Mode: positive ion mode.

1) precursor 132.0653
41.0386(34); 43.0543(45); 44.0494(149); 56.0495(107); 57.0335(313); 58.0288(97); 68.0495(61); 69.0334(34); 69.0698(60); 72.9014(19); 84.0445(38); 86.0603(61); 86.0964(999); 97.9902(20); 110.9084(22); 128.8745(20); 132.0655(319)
Mass differences fit C2H5NO2 to 57.0335. The ion is C5H10NO3+. Some main peaks are unassigned, so the spectrum may be mixed. The spectrum may be mixed. It comes off at 7.1 min. Collision energy 50.

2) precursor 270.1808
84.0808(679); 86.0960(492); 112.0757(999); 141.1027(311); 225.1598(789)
Mass differences fit CH3NO to 225.1598. The ion is C13H24N3O3+. Likely class: Carboxylic acids and derivatives. This scan alone may not settle the call. Estimated probability 0.92. It comes off at 7.1 min. Collision energy 50.

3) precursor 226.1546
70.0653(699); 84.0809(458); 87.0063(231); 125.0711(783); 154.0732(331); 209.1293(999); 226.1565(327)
Mass differences fit NH3 to 209.1293. Fragments: 209.1293 C11H17N2O2+, 125.0711 C6H9N2O+. Likely formula C11H19N3O2 ([M+H]+, ion C11H20N3O2+). Likely class: Carboxylic acids and derivatives. Estimated probability 0.82. It comes off at 7.1 min. Collision energy 50.
Structure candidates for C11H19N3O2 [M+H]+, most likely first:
NCCCCC1NC(=O)C2CCCN2C1=O, p=0.30
none of these, p=0.70

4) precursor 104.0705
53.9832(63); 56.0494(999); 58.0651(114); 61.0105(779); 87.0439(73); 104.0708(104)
Mass differences fit CH2O2 to 58.0651. Likely formula C4H9NO2 ([M+H]+, ion C4H10NO2+). Estimated probability 0.86. It comes off at 7.1 min. Collision energy 50.
Structure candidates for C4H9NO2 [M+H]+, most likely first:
(3-aminooxetan-3-yl)methanol, NC1(CO)COC1, p=0.11
none of these, p=0.89

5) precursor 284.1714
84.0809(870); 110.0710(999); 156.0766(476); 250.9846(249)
Likely lysylhistidine, NCCCCC(N)C(=O)NC(Cc1cnc[nH]1)C(=O)O or a close isomer (C12H21N5O3, [M+H]+). Likely class: Carboxylic acids and derivatives. Estimated probability 0.71. It comes off at 7.1 min. Collision energy 50.
Structure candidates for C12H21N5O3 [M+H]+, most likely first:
lysylhistidine, NCCCCC(N)C(=O)NC(Cc1cnc[nH]1)C(=O)O, p=0.71
none of these, p=0.29

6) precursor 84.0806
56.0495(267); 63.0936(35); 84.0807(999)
Mass differences fit C2H4 to 56.0495. The ion is C5H10N+. This scan alone may not settle the call. Estimated probability 0.98. It comes off at 7.1 min. Collision energy 50.

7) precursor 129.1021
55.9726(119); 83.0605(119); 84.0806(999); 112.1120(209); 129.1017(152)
Mass differences fit CH3NO to 84.0806, C2H6O to 83.0605. Fragment formulas: 84.0806 C5H10N+, 83.0605 C4H7N2+. Likely formula C6H12N2O ([M+H]+, ion C6H13N2O+). Estimated probability 0.75. It comes off at 7.1 min. Collision energy 50.
Structure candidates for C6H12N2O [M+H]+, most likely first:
NC1CCCCNC1=O, p=0.13
none of these, p=0.87

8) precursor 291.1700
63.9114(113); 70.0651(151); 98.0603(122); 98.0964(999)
Fragment formulas: 98.0964 C6H12N+, 70.0651 C4H8N+. [M+H]+ of C16H22N2O3; a weak lead is ethyl piperidinoacetylaminobenzoate, CCOC(=O)c1ccc(NC(=O)CN2CCCCC2)cc1 or something close to it. Likely class: Benzene and substituted derivatives. Estimated probability 0.52. The spectrum may be mixed. It comes off at 7.1 min. Collision energy 50.
Structure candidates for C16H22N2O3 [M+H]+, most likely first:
ethyl piperidinoacetylaminobenzoate, CCOC(=O)c1ccc(NC(=O)CN2CCCCC2)cc1, p=0.38
CN1CCCCC1C(=O)NC(Cc1ccccc1)C(=O)O, p=0.05
none of these, p=0.57

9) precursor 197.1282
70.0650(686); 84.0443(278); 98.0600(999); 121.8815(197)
Likely formula C10H16N2O2 ([M+H]+, ion C10H17N2O2+). Estimated probability 0.75. It comes off at 7.1 min. Collision energy 50.

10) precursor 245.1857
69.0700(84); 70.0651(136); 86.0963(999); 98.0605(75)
Fragments: 98.0605 C5H8NO+, 86.0963 C5H12N+, 70.0651 C4H8N+, 69.0700 C5H9+. [M+H]+ of C12H24N2O3; a weak lead is H-Leu-Ile-OH, CCC(C)C(NC(=O)C(N)CC(C)C)C(=O)O or something close to it. Likely class: Carboxylic acids and derivatives. Estimated probability 0.58. It comes off at 7.1 min. Collision energy 50.

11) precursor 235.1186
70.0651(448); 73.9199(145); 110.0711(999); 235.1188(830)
Likely Cyclo(his-pro), O=C1C(Cc2cnc[nH]2)N=C(O)C2CCCN12 (C11H14N4O2, [M+H]+). Likely class: Carboxylic acids and derivatives. Estimated probability 0.73. It comes off at 7.1 min. Collision energy 50.
Structure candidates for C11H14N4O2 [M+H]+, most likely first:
Cyclo(his-pro), O=C1C(Cc2cnc[nH]2)N=C(O)C2CCCN12, p=0.73
none of these, p=0.27

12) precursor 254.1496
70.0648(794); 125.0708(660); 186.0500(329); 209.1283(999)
Mass differences fit CH3NO to 209.1283. The ion is C12H20N3O3+. Likely class: Carboxylic acids and derivatives. This scan alone may not settle the call. Estimated probability 0.90. It comes off at 7.1 min. Collision energy 50.

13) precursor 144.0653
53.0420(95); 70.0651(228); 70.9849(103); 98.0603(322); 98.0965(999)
Mass differences fit CH2O2 to 98.0603, C2H2O3 to 70.0651. Likely formula C6H9NO3 ([M+H]+, ion C6H10NO3+). Some main peaks are unassigned, so the spectrum may be mixed. It comes off at 7.1 min. Collision energy 50.

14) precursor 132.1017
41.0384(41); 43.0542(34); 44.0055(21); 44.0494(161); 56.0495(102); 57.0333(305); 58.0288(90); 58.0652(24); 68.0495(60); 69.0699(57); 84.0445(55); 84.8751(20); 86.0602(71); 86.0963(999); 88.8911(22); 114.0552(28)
Mass differences fit CH2O2 to 86.0963. Main product ions: 86.0963 C5H12N+, 57.0333 C3H5O+, 44.0494 C2H6N+. Likely Leucine, CC(C)CC(N)C(=O)O or a close isomer (C6H13NO2, [M+H]+). Likely class: Carboxylic acids and derivatives. Estimated probability 0.84. It comes off at 7.1 min. Collision energy 50.
Structure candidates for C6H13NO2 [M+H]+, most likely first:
Leucine, CC(C)CC(N)C(=O)O, p=0.84
none of these, p=0.16

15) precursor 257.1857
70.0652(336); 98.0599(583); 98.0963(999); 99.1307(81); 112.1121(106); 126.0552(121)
Fragment formulas: 126.0552 C6H8NO2+, 112.1121 C7H14N+, 98.0963 C6H12N+, 98.0599 C5H8NO+, 70.0652 C4H8N+. Best ion formula, uncertain: C13H25N2O3+. Estimated probability 0.83. The spectrum may be mixed. It comes off at 7.1 min. Collision energy 50.

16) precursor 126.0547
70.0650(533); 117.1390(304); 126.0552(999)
The ion is C6H8NO2+. This scan alone may not settle the call. Estimated probability 0.98. It comes off at 7.1 min. Collision energy 50.

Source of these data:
Species: Escherichia coli
Acquired on: Thermo Orbitrap Exploris 240
Dose: 4x MIC
Time: 4 h
Strain: clinical isolate
Material: culture supernatant
Project: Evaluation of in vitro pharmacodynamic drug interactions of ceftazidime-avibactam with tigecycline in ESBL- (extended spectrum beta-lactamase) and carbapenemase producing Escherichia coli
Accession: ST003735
